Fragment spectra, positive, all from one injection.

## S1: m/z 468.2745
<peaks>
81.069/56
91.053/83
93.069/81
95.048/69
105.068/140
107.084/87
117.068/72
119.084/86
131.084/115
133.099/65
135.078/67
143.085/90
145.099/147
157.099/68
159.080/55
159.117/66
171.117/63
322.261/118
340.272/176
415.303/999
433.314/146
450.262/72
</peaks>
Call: Tentative composition C28H38NO5+. This scan alone may not settle the call. Some main peaks are unassigned, so the spectrum may be mixed. Elutes at 6.1 min.

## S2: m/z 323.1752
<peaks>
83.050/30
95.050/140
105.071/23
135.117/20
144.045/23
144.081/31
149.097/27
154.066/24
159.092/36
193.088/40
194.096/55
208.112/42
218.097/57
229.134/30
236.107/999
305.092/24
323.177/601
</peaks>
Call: Likely formula C20H22N2O2 ([M+H]+, ion C20H23N2O2+). (p = 0.90). Elutes at 5.7 min.
Peaks: 95.050 = C6H7O+; 194.096 = C14H12N+; 208.112 = C15H14N+; 218.097 = C16H12N+; 236.107 = C16H14NO+; 323.177 = C20H23N2O2+ (precursor)

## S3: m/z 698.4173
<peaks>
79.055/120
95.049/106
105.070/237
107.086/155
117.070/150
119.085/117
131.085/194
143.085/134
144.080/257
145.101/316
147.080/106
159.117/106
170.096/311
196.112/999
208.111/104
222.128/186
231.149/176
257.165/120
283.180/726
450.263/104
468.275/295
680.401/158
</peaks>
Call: By mass alone: 170.096 C12H12N+, 159.117 C12H15+, 145.101 C11H13+, 144.080 C10H10N+, 143.085 C11H11+, 131.085 C10H11+, 119.085 C9H11+, 117.070 C9H9+, 107.086 C8H11+, 105.070 C8H9+, 95.049 C6H7O+, 79.055 C6H7+. Formula: undetermined. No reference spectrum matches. Elutes at 6.0 min.

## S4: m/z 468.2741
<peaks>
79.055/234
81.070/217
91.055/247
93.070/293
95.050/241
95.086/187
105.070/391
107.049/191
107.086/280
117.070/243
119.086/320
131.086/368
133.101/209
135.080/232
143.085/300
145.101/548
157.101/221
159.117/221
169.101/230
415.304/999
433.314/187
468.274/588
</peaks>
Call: Tentative composition C28H38NO5+. This scan alone may not settle the call. (p = 0.83). Elutes at 6.0 min.
Peaks: 79.055 = C6H7+; 81.070 = C6H9+; 91.055 = C7H7+; 93.070 = C7H9+; 95.050 = C6H7O+; 95.086 = C7H11+; 105.070 = C8H9+; 107.049 = C7H7O+; 107.086 = C8H11+; 117.070 = C9H9+; 119.086 = C9H11+; 131.086 = C10H11+; 133.101 = C10H13+; 135.080 = C9H11O+; 143.085 = C11H11+; 145.101 = C11H13+; 157.101 = C12H13+; 159.117 = C12H15+; 169.101 = C13H13+; 468.274 = C28H38NO5+ (precursor)

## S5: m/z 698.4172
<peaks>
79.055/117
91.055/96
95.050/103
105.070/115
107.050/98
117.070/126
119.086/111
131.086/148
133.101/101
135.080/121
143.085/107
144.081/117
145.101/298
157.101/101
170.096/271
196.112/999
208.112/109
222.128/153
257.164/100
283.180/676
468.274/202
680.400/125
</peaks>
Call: By mass alone: 170.096 C12H12N+, 157.101 C12H13+, 145.101 C11H13+, 144.081 C10H10N+, 143.085 C11H11+, 133.101 C10H13+, 131.086 C10H11+, 119.086 C9H11+, 117.070 C9H9+, 107.050 C7H7O+, 105.070 C8H9+, 95.050 C6H7O+, 91.055 C7H7+, 79.055 C6H7+. Formula: undetermined. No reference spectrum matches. Elutes at 5.9 min.

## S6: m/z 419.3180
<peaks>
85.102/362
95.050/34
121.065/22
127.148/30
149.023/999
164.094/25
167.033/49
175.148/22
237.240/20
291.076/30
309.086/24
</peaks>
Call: Likely formula C26H42O4 ([M+H]+, ion C26H43O4+). Likely class: Benzene and substituted derivatives. (p = 0.98). Elutes at 5.8 min.
Candidates for C26H42O4 [M+H]+, with the chance of each: 0.30 Diisononyl phthalate, CC(C)CCCCCCOC(=O)c1ccccc1C(=O)OCCCCCCC(C)C; 0.06 Bis(3,5,5-trimethylhexyl) phthalate, CC(CCOC(=O)c1ccccc1C(=O)OCCC(C)CC(C)(C)C)CC(C)(C)C; 0.05 Dinonyl phthalate, CCCCCCCCCOC(=O)c1ccccc1C(=O)OCCCCCCCCC; 0.59 not listed
Peaks: 85.102 = C6H13+; 149.023 = C8H5O3+; 167.033 = C8H7O4+

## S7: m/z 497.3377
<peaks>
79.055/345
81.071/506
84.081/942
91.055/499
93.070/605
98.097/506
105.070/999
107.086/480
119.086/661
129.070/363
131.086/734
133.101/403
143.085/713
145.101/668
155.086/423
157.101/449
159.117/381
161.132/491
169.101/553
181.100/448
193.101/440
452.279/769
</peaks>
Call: Losses from the precursor: C2H7N to 452.279. By mass alone: 169.101 C13H13+, 161.132 C12H17+, 159.117 C12H15+, 157.101 C12H13+, 155.086 C12H11+, 145.101 C11H13+, 143.085 C11H11+, 133.101 C10H13+, 131.086 C10H11+, 129.070 C10H9+, 119.086 C9H11+, 107.086 C8H11+, 105.070 C8H9+, 98.097 C6H12N+, 93.070 C7H9+, 91.055 C7H7+, 84.081 C5H10N+, 81.071 C6H9+, 79.055 C6H7+. Commonly read as 91.055 (benzyl or tropylium), 84.081 (lysine or pipecolate immonium), though other structures fit. Formula candidates: C30H45N2O4+ (100% of fragment height). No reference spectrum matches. Elutes at 5.9 min.

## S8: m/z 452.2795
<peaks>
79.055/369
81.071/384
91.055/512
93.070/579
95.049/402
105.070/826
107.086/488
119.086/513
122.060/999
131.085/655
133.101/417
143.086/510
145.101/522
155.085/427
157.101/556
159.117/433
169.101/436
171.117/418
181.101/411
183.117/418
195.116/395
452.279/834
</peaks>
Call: Tentative composition C28H38NO4+. (p = 0.89). Elutes at 5.8 min.
Candidates for C28H37NO4 [M+H]+, with the chance of each: 0.15 10-Phenyl-[11]-cytochalasan B, C=C1C(C)C2C(Cc3ccccc3)NC(=O)C23C(=O)CCC(C)(O)CC(C)CC=CC3C1O; 0.12 Cytochalasin J, C=C1C(C)C2C(Cc3ccccc3)NC(=O)C23C(O)C=CC(C)(O)CC(C)CC=CC3C1O; 0.06 C=C1C(C)C2C(Cc3ccccc3)NC(=O)C23C(=O)CC(O)C(C)CC(C)CC=CC3C1O; 0.03 phomopsichalasin G, C=C1C(C)C2C(Cc3ccccc3O)NC(=O)C23C(O)C=CC(C)CC(C)CC=CC3C1O; 0.64 not listed
Peaks: 79.055 = C6H7+; 81.071 = C6H9+; 91.055 = C7H7+; 93.070 = C7H9+; 95.049 = C6H7O+; 105.070 = C8H9+; 107.086 = C8H11+; 119.086 = C9H11+; 122.060 = C7H8NO+; 131.085 = C10H11+; 133.101 = C10H13+; 143.086 = C11H11+; 145.101 = C11H13+; 155.085 = C12H11+; 157.101 = C12H13+; 159.117 = C12H15+; 169.101 = C13H13+; 171.117 = C13H15+; 181.101 = C14H13+; 183.117 = C14H15+; 195.116 = C15H15+; 452.279 = C28H38NO4+ (precursor)

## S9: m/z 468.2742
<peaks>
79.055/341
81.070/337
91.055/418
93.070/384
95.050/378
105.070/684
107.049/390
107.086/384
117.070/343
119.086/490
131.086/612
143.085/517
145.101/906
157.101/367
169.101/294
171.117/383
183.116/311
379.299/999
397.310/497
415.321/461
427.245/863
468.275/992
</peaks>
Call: Composition C28H38NO5+; not identified further. (p = 0.99). Elutes at 5.8 min.
Candidates for C28H39NO6 [M+H-H2O]+, with the chance of each: 0.10 Dracolactam B, CC1=CC=CC2OC(CC2O)C(O)C(O)C(C)C=CC=CC=CC(=O)NC(C)CC(O)C=CC=C1; 0.90 not listed
Peaks: 79.055 = C6H7+; 81.070 = C6H9+; 91.055 = C7H7+; 93.070 = C7H9+; 95.050 = C6H7O+; 105.070 = C8H9+; 107.049 = C7H7O+; 107.086 = C8H11+; 117.070 = C9H9+; 119.086 = C9H11+; 131.086 = C10H11+; 143.085 = C11H11+; 145.101 = C11H13+; 157.101 = C12H13+; 169.101 = C13H13+; 171.117 = C13H15+; 183.116 = C14H15+; 468.275 = C28H38NO5+ (precursor)

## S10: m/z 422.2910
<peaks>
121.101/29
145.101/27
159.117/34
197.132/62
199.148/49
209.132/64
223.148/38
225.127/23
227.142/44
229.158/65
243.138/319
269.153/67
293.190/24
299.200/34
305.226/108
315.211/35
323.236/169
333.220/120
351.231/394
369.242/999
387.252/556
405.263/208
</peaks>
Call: Tentatively 3a-7,12-diketo-cholanic-acid, CC(CCC(=O)O)C1CCC2C3C(=O)CC4CC(O)CCC4(C)C3CC(=O)C12C or a related isomer (C24H36O5, [M+NH4]+). Likely class: Steroids and steroid derivatives. (p = 0.69). Elutes at 5.8 min.
Candidates for C24H36O5 [M+NH4]+, with the chance of each: 0.46 3a-7,12-diketo-cholanic-acid, CC(CCC(=O)O)C1CCC2C3C(=O)CC4CC(O)CCC4(C)C3CC(=O)C12C; 0.54 not listed
Peaks: 197.132 = C15H17+; 199.148 = C15H19+; 209.132 = C16H17+; 227.142 = C16H19O+; 229.158 = C16H21O+; 305.226 = C23H29+; 323.236 = C23H31O+; 333.220 = C24H29O+; 351.231 = C24H31O2+; 369.242 = C24H33O3+; 387.252 = C24H35O4+; 405.263 = C24H37O5+

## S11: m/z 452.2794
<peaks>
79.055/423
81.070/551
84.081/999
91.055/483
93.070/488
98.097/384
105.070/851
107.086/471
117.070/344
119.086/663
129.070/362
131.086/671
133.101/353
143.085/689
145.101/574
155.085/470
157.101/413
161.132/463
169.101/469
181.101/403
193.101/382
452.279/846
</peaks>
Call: Likely formula C28H37NO4 ([M+H]+, ion C28H38NO4+). (p = 0.90). Elutes at 5.9 min.
Peaks: 79.055 = C6H7+; 81.070 = C6H9+; 84.081 = C5H10N+; 91.055 = C7H7+; 93.070 = C7H9+; 98.097 = C6H12N+; 105.070 = C8H9+; 107.086 = C8H11+; 117.070 = C9H9+; 119.086 = C9H11+; 129.070 = C10H9+; 131.086 = C10H11+; 133.101 = C10H13+; 143.085 = C11H11+; 145.101 = C11H13+; 155.085 = C12H11+; 157.101 = C12H13+; 161.132 = C12H17+; 169.101 = C13H13+; 181.101 = C14H13+; 193.101 = C15H13+; 452.279 = C28H38NO4+ (precursor)

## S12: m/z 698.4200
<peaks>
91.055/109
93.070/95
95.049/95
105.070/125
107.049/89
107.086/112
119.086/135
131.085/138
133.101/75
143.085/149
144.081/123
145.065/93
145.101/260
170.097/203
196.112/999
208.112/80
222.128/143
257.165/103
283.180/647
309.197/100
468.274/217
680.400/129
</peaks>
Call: By mass alone: 170.097 C12H12N+, 145.101 C11H13+, 144.081 C10H10N+, 143.085 C11H11+, 133.101 C10H13+, 131.085 C10H11+, 119.086 C9H11+, 107.086 C8H11+, 105.070 C8H9+, 95.049 C6H7O+, 93.070 C7H9+, 91.055 C7H7+. Formula: undetermined. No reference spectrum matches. Elutes at 6.0 min.

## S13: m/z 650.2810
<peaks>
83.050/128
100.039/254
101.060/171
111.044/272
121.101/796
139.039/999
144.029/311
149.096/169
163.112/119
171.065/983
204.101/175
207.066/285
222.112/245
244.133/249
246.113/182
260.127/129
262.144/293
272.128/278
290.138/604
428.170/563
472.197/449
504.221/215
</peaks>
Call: Likely formula C32H43NO13 ([M+H]+, ion C32H44NO13+). (p = 0.82). Elutes at 5.8 min.
Peaks: 83.050 = C5H7O+; 100.039 = C4H6NO2+; 101.060 = C5H9O2+; 111.044 = C6H7O2+; 121.101 = C9H13+; 139.039 = C7H7O3+; 144.029 = C5H6NO4+; 149.096 = C10H13O+; 163.112 = C11H15O+; 171.065 = C8H11O4+; 204.101 = C12H14NO2+; 207.066 = C11H11O4+; 222.112 = C12H16NO3+; 244.133 = C15H18NO2+; 246.113 = C14H16NO3+; 260.127 = C15H18NO3+; 262.144 = C15H20NO3+; 272.128 = C16H18NO3+; 290.138 = C16H20NO4+; 428.170 = C23H26NO7+; 472.197 = C25H30NO8+

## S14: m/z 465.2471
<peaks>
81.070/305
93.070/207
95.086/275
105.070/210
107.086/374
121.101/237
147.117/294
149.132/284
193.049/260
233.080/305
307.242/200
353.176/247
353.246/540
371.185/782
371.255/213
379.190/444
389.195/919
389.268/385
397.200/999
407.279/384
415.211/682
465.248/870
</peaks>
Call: Likely formula C25H36O8 ([M+H]+, ion C25H37O8+). (p = 0.88). Elutes at 5.7 min.
Peaks: 81.070 = C6H9+; 93.070 = C7H9+; 95.086 = C7H11+; 105.070 = C8H9+; 107.086 = C8H11+; 121.101 = C9H13+; 147.117 = C11H15+; 149.132 = C11H17+; 193.049 = C10H9O4+; 233.080 = C13H13O4+; 307.242 = C23H31+; 353.176 = C22H25O4+; 353.246 = C24H33O2+; 371.185 = C22H27O5+; 379.190 = C24H27O4+; 389.195 = C22H29O6+; 397.200 = C24H29O5+; 415.211 = C24H31O6+; 465.248 = C25H37O8+ (precursor)

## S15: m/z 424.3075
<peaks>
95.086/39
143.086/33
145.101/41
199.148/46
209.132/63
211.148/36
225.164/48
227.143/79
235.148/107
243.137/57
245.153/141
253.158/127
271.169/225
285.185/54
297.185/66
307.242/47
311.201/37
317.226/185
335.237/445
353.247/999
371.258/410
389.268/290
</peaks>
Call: [M+NH4]+ of C24H38O5; best candidate, uncertain: 7-Ketodeoxycholic acid, CC(CCC(=O)O)C1CCC2C3C(=O)CC4CC(O)CCC4(C)C3CC(O)C12C. Likely class: Steroids and steroid derivatives. (p = 0.66). Elutes at 5.6 min.
Candidates for C24H38O5 [M+NH4]+, with the chance of each: 0.66 7-Ketodeoxycholic acid, CC(CCC(=O)O)C1CCC2C3C(=O)CC4CC(O)CCC4(C)C3CC(O)C12C; 0.34 not listed
Peaks: 145.101 = C11H13+; 199.148 = C15H19+; 209.132 = C16H17+; 225.164 = C17H21+; 227.143 = C16H19O+; 307.242 = C23H31+; 335.237 = C24H31O+; 353.247 = C24H33O2+; 371.258 = C24H35O3+; 389.268 = C24H37O4+

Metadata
Listed for the study as a whole: Streptomyces, Micromonospora, Actinomadura, Verrucosispora
MS platform: Q Exactive
Preparation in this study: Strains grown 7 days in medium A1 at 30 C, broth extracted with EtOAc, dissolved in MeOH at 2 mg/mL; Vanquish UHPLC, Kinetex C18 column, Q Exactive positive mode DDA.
Extract: ethyl acetate
Material: bacterial culture crude extract
Method: Q Exactive, C18, positive mode
Strain: PTE-025
Time: 7 days
Medium: medium A1
Title: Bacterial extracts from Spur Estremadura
